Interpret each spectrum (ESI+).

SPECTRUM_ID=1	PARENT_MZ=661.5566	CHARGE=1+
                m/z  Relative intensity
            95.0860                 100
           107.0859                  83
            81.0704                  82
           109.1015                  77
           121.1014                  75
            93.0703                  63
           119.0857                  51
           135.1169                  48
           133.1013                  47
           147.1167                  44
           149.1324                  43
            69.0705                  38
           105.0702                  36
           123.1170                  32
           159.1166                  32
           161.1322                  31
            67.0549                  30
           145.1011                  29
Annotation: Low-mass fragments fit 161.1322 C12H17+, 159.1166 C12H15+, 149.1324 C11H17+, 123.1170 C9H15+, 119.0857 C9H11+, 109.1015 C8H13+, 107.0859 C8H11+, 105.0702 C8H9+, 95.0860 C7H11+, 93.0703 C7H9+, 81.0704 C6H9+, 69.0705 C5H9+, 67.0549 C5H7+. No formula scored well. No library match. RT = 8.7 min

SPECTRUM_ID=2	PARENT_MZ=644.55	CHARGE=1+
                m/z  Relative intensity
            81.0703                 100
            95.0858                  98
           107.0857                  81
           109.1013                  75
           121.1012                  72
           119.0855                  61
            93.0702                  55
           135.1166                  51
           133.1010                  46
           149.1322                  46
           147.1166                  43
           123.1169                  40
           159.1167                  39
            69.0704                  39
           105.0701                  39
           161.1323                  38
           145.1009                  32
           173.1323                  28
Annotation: Low-mass fragments fit 173.1323 C13H17+, 161.1323 C12H17+, 159.1167 C12H15+, 149.1322 C11H17+, 123.1169 C9H15+, 119.0855 C9H11+, 109.1013 C8H13+, 107.0857 C8H11+, 105.0701 C8H9+, 95.0858 C7H11+, 93.0702 C7H9+, 81.0703 C6H9+, 69.0704 C5H9+. No formula scored well. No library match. RT = 8.8 min

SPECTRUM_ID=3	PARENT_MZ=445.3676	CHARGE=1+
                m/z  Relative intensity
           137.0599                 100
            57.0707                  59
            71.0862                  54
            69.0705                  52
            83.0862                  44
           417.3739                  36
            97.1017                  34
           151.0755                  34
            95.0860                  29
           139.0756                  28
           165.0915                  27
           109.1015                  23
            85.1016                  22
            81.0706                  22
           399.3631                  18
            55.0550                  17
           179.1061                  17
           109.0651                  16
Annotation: Low-mass fragments fit 165.0915 C10H13O2+, 109.1015 C8H13+, 109.0651 C7H9O+, 97.1017 C7H13+, 95.0860 C7H11+, 85.1016 C6H13+, 83.0862 C6H11+, 81.0706 C6H9+, 71.0862 C5H11+, 69.0705 C5H9+. No formula scored well. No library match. RT = 8.8 min

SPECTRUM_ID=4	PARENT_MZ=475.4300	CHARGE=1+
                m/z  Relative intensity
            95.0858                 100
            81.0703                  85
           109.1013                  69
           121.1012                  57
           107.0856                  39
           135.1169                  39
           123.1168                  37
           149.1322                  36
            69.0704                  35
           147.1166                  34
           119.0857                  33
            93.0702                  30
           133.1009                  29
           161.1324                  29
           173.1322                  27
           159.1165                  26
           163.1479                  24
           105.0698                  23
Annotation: Low-mass fragments fit 173.1322 C13H17+, 163.1479 C12H19+, 161.1324 C12H17+, 159.1165 C12H15+, 149.1322 C11H17+, 123.1168 C9H15+, 119.0857 C9H11+, 109.1013 C8H13+, 107.0856 C8H11+, 105.0698 C8H9+, 95.0858 C7H11+, 93.0702 C7H9+, 81.0703 C6H9+, 69.0704 C5H9+. No formula scored well. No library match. RT = 8.9 min

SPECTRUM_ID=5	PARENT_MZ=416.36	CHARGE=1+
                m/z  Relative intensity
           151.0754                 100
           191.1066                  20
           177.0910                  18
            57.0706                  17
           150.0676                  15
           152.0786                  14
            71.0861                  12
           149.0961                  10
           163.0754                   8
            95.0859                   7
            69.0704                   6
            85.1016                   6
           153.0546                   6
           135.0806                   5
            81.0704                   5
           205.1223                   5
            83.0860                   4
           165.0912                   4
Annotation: Low-mass fragments fit 153.0546 C8H9O3+, 149.0961 C10H13O+, 95.0859 C7H11+, 85.1016 C6H13+, 71.0861 C5H11+, 69.0704 C5H9+, 57.0706 C4H9+. No formula scored well. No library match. RT = 8.9 min

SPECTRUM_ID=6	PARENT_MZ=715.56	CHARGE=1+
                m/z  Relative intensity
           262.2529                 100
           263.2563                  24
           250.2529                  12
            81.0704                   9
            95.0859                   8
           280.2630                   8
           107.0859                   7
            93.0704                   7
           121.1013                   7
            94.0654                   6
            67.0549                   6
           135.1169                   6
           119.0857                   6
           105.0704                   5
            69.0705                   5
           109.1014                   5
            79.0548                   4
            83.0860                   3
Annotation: Low-mass fragments fit 119.0857 C9H11+, 107.0859 C8H11+, 105.0704 C8H9+, 95.0859 C7H11+, 94.0654 C6H8N+, 93.0704 C7H9+, 81.0704 C6H9+, 67.0549 C5H7+. No formula scored well. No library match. RT = 8.9 min

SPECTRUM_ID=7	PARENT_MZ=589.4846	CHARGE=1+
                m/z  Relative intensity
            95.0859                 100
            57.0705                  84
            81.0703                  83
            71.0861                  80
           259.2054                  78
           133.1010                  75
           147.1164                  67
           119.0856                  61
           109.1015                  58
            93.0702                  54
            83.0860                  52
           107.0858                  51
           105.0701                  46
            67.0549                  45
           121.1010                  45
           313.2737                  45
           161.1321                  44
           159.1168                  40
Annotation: Low-mass fragments fit 161.1321 C12H17+, 159.1168 C12H15+, 119.0856 C9H11+, 109.1015 C8H13+, 107.0858 C8H11+, 105.0701 C8H9+, 95.0859 C7H11+, 93.0702 C7H9+, 83.0860 C6H11+, 81.0703 C6H9+, 71.0861 C5H11+, 67.0549 C5H7+, 57.0705 C4H9+. No formula scored well. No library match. RT = 8.9 min

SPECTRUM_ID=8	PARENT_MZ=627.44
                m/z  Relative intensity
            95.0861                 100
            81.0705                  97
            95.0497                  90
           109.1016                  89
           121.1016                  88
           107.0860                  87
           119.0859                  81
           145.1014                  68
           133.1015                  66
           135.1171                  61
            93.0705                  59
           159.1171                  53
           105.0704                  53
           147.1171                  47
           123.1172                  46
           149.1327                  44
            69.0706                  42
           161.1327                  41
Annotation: Low-mass fragments fit 161.1327 C12H17+, 159.1171 C12H15+, 149.1327 C11H17+, 123.1172 C9H15+, 119.0859 C9H11+, 109.1016 C8H13+, 107.0860 C8H11+, 105.0704 C8H9+, 95.0861 C7H11+, 95.0497 C6H7O+, 93.0705 C7H9+, 81.0705 C6H9+, 69.0706 C5H9+. No formula scored well. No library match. RT = 8.8 min

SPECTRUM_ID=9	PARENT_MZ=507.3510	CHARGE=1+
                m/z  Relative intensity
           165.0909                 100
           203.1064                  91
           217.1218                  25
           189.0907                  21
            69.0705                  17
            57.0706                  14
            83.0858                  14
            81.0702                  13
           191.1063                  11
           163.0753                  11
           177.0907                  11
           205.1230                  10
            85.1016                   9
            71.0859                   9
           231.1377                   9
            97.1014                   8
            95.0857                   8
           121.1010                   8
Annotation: Low-mass fragments fit 97.1014 C7H13+, 95.0857 C7H11+, 85.1016 C6H13+, 83.0858 C6H11+, 81.0702 C6H9+, 71.0859 C5H11+, 69.0705 C5H9+, 57.0706 C4H9+. No formula scored well. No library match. RT = 8.9 min

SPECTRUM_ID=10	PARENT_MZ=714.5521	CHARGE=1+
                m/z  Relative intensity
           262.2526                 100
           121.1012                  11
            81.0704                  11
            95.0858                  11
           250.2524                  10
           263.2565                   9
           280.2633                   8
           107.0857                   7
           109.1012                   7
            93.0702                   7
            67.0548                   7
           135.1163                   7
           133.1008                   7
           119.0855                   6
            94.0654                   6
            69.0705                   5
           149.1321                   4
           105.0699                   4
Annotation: Low-mass fragments fit 119.0855 C9H11+, 109.1012 C8H13+, 107.0857 C8H11+, 95.0858 C7H11+, 94.0654 C6H8N+, 93.0702 C7H9+, 81.0704 C6H9+, 69.0705 C5H9+, 67.0548 C5H7+. No formula scored well. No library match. RT = 8.9 min

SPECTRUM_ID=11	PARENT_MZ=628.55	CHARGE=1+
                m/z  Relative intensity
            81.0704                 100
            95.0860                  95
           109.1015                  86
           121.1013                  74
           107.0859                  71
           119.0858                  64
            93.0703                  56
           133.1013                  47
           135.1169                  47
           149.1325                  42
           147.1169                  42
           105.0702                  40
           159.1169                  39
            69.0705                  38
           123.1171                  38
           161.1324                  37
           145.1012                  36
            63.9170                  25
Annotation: Low-mass fragments fit 161.1324 C12H17+, 159.1169 C12H15+, 149.1325 C11H17+, 123.1171 C9H15+, 119.0858 C9H11+, 109.1015 C8H13+, 107.0859 C8H11+, 105.0702 C8H9+, 95.0860 C7H11+, 93.0703 C7H9+, 81.0704 C6H9+, 69.0705 C5H9+. No formula scored well. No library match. RT = 8.8 min

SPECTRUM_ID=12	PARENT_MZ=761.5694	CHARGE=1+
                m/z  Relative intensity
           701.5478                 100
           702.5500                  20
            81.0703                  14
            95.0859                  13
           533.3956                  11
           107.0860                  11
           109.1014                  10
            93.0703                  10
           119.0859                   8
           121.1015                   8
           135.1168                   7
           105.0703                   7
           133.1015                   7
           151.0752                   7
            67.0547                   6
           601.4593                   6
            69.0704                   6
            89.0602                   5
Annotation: Low-mass fragments fit 119.0859 C9H11+, 109.1014 C8H13+, 107.0860 C8H11+, 105.0703 C8H9+, 95.0859 C7H11+, 93.0703 C7H9+, 89.0602 C4H9O2+, 81.0703 C6H9+, 69.0704 C5H9+, 67.0547 C5H7+. No formula scored well. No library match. RT = 8.9 min

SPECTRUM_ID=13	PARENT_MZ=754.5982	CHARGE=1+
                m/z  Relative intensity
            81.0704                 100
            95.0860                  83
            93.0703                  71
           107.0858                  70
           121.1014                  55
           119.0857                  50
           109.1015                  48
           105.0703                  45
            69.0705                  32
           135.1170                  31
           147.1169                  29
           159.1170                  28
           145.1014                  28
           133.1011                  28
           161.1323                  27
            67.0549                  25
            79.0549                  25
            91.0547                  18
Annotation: Low-mass fragments fit 161.1323 C12H17+, 159.1170 C12H15+, 119.0857 C9H11+, 109.1015 C8H13+, 107.0858 C8H11+, 105.0703 C8H9+, 95.0860 C7H11+, 93.0703 C7H9+, 91.0547 C7H7+, 81.0704 C6H9+, 79.0549 C6H7+, 69.0705 C5H9+, 67.0549 C5H7+. Commonly read as 91.0547 (benzyl or tropylium), though other structures fit. No formula scored well. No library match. RT = 8.9 min

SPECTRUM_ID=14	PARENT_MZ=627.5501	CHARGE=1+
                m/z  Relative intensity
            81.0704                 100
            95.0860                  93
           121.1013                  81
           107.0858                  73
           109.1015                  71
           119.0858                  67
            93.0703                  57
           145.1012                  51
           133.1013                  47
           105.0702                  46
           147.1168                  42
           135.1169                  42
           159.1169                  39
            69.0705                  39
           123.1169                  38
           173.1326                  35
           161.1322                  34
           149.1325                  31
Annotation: Low-mass fragments fit 173.1326 C13H17+, 161.1322 C12H17+, 159.1169 C12H15+, 149.1325 C11H17+, 123.1169 C9H15+, 119.0858 C9H11+, 109.1015 C8H13+, 107.0858 C8H11+, 105.0702 C8H9+, 95.0860 C7H11+, 93.0703 C7H9+, 81.0704 C6H9+, 69.0705 C5H9+. No formula scored well. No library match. RT = 8.7 min

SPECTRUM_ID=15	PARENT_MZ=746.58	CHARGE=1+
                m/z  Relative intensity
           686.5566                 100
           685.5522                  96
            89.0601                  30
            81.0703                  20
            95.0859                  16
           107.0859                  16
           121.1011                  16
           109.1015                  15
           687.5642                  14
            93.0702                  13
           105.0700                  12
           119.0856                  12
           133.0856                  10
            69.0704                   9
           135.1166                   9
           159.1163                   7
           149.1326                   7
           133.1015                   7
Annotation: Low-mass fragments fit 149.1326 C11H17+, 119.0856 C9H11+, 109.1015 C8H13+, 107.0859 C8H11+, 105.0700 C8H9+, 95.0859 C7H11+, 93.0702 C7H9+, 89.0601 C4H9O2+, 81.0703 C6H9+, 69.0704 C5H9+. Commonly read as 89.0601 (polyethylene glycol unit), though other structures fit. No formula scored well. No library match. RT = 8.8 min

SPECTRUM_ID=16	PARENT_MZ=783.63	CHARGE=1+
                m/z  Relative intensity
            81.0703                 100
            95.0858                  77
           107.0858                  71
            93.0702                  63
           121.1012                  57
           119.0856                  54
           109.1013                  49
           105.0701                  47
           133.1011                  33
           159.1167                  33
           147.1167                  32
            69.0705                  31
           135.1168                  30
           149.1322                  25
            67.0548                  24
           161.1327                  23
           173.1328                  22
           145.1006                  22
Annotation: Low-mass fragments fit 173.1328 C13H17+, 161.1327 C12H17+, 159.1167 C12H15+, 149.1322 C11H17+, 119.0856 C9H11+, 109.1013 C8H13+, 107.0858 C8H11+, 105.0701 C8H9+, 95.0858 C7H11+, 93.0702 C7H9+, 81.0703 C6H9+, 69.0705 C5H9+, 67.0548 C5H7+. No formula scored well. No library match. RT = 8.9 min

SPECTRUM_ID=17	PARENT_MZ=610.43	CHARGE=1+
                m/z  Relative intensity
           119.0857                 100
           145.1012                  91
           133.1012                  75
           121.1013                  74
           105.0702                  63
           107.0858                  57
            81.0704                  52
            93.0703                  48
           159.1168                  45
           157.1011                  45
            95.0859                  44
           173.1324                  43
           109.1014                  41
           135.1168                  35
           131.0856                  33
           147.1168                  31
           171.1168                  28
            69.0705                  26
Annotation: Low-mass fragments fit 173.1324 C13H17+, 171.1168 C13H15+, 159.1168 C12H15+, 157.1011 C12H13+, 131.0856 C10H11+, 119.0857 C9H11+, 109.1014 C8H13+, 107.0858 C8H11+, 105.0702 C8H9+, 95.0859 C7H11+, 93.0703 C7H9+, 81.0704 C6H9+, 69.0705 C5H9+. No formula scored well. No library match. RT = 8.7 min

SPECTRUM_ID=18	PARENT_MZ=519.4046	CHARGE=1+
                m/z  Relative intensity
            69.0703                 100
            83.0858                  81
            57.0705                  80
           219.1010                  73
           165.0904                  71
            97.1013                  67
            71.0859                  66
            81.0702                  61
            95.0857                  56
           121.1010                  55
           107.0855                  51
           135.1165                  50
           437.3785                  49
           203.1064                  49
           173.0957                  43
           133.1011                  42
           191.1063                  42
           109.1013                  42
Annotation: Low-mass fragments fit 109.1013 C8H13+, 107.0855 C8H11+, 97.1013 C7H13+, 95.0857 C7H11+, 83.0858 C6H11+, 81.0702 C6H9+, 71.0859 C5H11+, 69.0703 C5H9+, 57.0705 C4H9+. No formula scored well. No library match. RT = 8.7 min

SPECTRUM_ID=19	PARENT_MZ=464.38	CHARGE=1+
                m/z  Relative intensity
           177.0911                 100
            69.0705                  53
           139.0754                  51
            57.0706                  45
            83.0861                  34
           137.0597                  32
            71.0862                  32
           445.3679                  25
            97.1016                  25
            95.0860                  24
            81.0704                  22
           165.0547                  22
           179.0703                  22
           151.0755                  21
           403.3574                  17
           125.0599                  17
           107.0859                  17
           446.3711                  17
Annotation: Composition C29H51O4+; not identified further. What was isolated is the M+1 isotope of that ion. (p = 0.94). RT = 8.8 min

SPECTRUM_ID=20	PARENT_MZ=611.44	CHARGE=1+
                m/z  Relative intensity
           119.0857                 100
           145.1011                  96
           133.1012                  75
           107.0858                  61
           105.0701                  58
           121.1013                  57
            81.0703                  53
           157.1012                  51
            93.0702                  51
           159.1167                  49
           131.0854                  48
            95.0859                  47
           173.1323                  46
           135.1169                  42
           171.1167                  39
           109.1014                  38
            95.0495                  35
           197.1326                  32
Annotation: Low-mass fragments fit 173.1323 C13H17+, 171.1167 C13H15+, 159.1167 C12H15+, 157.1012 C12H13+, 131.0854 C10H11+, 119.0857 C9H11+, 109.1014 C8H13+, 107.0858 C8H11+, 105.0701 C8H9+, 95.0859 C7H11+, 95.0495 C6H7O+, 93.0702 C7H9+, 81.0703 C6H9+. No formula scored well. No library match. RT = 8.8 min

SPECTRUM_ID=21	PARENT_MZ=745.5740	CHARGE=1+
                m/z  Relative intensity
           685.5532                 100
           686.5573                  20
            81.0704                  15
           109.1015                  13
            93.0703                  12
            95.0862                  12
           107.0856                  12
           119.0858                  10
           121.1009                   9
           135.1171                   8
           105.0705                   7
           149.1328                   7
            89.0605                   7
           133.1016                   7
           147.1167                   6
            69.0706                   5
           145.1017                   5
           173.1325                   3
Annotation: Low-mass fragments fit 149.1328 C11H17+, 119.0858 C9H11+, 109.1015 C8H13+, 107.0856 C8H11+, 105.0705 C8H9+, 95.0862 C7H11+, 93.0703 C7H9+, 89.0605 C4H9O2+, 81.0704 C6H9+, 69.0706 C5H9+. No formula scored well. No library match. RT = 8.7 min

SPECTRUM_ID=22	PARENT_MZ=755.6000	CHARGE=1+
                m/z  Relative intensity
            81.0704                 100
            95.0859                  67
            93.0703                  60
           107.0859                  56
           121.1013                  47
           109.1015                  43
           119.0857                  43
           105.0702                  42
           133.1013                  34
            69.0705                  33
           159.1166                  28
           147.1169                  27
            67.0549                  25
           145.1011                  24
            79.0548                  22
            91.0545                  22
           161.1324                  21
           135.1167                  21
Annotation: Low-mass fragments fit 161.1324 C12H17+, 159.1166 C12H15+, 119.0857 C9H11+, 109.1015 C8H13+, 107.0859 C8H11+, 105.0702 C8H9+, 95.0859 C7H11+, 93.0703 C7H9+, 91.0545 C7H7+, 81.0704 C6H9+, 79.0548 C6H7+, 69.0705 C5H9+, 67.0549 C5H7+. Commonly read as 91.0545 (benzyl or tropylium), though other structures fit. No formula scored well. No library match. RT = 8.9 min

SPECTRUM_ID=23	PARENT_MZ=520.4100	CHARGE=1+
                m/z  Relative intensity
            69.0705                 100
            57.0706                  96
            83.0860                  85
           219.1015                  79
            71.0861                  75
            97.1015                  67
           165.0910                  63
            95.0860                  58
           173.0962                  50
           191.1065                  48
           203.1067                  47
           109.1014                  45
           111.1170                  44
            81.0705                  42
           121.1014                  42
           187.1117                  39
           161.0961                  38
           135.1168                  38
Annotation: Low-mass fragments fit 111.1170 C8H15+, 109.1014 C8H13+, 97.1015 C7H13+, 95.0860 C7H11+, 83.0860 C6H11+, 81.0705 C6H9+, 71.0861 C5H11+, 69.0705 C5H9+, 57.0706 C4H9+. No formula scored well. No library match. RT = 8.8 min

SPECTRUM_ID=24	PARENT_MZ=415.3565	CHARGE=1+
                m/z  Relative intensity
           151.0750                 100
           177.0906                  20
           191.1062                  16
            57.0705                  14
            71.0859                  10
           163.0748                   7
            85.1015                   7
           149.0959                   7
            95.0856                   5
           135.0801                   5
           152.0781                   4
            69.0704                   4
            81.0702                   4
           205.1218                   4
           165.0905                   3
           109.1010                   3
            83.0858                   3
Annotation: Low-mass fragments fit 95.0856 C7H11+, 85.1015 C6H13+, 71.0859 C5H11+, 57.0705 C4H9+. No formula scored well. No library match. RT = 8.7 min

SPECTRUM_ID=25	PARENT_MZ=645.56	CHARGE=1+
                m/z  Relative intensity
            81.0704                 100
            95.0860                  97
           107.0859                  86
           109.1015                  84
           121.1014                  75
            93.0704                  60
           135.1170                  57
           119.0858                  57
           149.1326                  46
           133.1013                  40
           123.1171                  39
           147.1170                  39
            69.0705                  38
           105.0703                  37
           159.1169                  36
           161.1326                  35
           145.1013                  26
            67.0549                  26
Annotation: Low-mass fragments fit 161.1326 C12H17+, 159.1169 C12H15+, 149.1326 C11H17+, 123.1171 C9H15+, 119.0858 C9H11+, 109.1015 C8H13+, 107.0859 C8H11+, 105.0703 C8H9+, 95.0860 C7H11+, 93.0704 C7H9+, 81.0704 C6H9+, 69.0705 C5H9+, 67.0549 C5H7+. No formula scored well. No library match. RT = 8.8 min

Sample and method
Organism: Euphorbiaceae
Mass spectrometer: Q-Exactive Plus
Preparation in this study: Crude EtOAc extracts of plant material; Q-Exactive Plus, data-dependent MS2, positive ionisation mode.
Setting: New Caledonia
Extract: ethyl acetate
Method: Q-Exactive Plus, ddMS2, positive mode
Material: plant crude extract
Project: New Caledonian Euphorbiaceae part1
Repository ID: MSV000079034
